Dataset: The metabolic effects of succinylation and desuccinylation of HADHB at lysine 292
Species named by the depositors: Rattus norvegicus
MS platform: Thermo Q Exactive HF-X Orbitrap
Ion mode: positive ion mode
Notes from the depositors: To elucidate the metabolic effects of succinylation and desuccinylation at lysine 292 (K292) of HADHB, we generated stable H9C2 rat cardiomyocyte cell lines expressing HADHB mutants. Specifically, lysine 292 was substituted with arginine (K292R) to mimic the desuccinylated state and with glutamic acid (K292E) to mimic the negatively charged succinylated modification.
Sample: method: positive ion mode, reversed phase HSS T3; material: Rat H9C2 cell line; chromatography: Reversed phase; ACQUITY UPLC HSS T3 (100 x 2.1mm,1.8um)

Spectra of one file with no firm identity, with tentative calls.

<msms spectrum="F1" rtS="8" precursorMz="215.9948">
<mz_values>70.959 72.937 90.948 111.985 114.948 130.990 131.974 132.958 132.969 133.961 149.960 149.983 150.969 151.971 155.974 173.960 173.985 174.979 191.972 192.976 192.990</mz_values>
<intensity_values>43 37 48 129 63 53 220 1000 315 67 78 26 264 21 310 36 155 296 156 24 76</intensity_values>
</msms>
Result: Likely inorganic or metal-containing ion.

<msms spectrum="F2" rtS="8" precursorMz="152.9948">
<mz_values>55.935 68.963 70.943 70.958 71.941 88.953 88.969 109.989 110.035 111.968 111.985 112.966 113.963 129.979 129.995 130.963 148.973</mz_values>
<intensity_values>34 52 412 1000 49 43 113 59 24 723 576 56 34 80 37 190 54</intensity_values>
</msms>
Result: Likely inorganic or metal-containing ion.

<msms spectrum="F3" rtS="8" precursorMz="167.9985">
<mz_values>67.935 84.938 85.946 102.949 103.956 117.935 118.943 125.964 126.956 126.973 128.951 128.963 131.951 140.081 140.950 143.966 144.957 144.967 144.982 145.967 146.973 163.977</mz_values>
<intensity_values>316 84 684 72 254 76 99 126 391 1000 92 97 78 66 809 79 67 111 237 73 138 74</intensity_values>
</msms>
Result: Likely inorganic or metal-containing ion.

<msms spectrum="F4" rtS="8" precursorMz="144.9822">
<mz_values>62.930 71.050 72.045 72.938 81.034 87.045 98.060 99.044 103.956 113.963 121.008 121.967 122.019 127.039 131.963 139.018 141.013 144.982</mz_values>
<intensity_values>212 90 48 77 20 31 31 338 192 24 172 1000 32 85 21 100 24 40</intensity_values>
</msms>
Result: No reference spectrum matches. No confident formula.

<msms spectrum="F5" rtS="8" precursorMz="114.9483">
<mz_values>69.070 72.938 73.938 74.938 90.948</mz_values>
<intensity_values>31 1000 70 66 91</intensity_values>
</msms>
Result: Likely inorganic or metal-containing ion.

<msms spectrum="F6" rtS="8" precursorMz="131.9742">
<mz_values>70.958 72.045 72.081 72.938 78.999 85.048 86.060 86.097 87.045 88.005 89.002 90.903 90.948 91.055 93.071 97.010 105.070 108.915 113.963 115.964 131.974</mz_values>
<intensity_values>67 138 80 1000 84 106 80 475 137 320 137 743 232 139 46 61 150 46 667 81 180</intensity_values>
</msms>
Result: Reads as iron adduct ion (FeC2H6NO2+).

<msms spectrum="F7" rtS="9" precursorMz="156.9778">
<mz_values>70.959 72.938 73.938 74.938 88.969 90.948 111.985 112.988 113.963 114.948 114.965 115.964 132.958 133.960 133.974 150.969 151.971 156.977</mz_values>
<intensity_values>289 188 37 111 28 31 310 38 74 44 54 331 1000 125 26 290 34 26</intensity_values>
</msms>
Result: Likely inorganic or metal-containing ion.

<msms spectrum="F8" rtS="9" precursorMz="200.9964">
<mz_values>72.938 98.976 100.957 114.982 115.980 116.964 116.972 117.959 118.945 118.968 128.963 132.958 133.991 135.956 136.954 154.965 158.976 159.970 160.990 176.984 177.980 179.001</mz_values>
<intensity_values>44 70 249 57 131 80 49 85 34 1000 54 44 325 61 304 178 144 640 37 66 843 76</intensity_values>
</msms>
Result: Likely inorganic or metal-containing ion.

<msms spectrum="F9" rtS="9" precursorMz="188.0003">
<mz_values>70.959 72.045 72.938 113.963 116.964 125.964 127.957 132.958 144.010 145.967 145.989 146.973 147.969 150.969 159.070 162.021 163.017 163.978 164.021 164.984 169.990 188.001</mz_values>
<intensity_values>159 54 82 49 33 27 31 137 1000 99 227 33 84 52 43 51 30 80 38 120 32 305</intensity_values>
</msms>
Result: Reads as iron adduct ion (FeC6H9N2Na+).

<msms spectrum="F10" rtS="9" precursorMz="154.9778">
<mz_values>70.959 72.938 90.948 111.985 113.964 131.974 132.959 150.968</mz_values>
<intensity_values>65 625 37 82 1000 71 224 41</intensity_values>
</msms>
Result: Likely inorganic or metal-containing ion.

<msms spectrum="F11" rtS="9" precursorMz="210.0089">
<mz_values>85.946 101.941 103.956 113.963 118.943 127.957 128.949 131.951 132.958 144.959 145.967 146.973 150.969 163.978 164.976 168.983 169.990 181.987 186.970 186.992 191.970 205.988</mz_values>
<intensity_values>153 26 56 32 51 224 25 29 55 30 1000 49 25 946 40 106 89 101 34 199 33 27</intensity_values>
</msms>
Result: Likely inorganic or metal-containing ion.

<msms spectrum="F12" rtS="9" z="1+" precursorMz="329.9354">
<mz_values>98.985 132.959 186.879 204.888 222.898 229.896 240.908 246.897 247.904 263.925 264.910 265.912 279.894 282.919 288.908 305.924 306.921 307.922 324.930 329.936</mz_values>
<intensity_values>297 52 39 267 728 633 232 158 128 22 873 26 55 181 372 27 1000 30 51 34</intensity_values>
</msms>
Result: Likely inorganic or metal-containing ion.

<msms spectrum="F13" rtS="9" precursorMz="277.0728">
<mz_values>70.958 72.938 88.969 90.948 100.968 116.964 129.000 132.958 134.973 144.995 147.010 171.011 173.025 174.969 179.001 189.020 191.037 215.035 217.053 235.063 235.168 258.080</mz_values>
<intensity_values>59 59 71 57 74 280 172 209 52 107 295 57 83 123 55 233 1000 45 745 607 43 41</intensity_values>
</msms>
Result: Reads as iron adduct ion (FeC11H20NO2Na+).

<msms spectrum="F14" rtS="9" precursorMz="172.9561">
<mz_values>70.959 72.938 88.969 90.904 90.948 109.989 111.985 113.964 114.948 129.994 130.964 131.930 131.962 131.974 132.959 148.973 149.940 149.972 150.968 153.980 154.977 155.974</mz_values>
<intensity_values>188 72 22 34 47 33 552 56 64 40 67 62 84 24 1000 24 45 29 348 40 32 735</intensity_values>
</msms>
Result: Likely inorganic or metal-containing ion.

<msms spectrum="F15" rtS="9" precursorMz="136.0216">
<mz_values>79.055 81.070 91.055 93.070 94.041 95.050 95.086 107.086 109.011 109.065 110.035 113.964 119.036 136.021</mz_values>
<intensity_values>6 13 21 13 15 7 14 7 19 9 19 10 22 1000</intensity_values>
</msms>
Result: Best ion formula, uncertain: C7H6NS+. This spectrum alone may not be enough to confirm it.
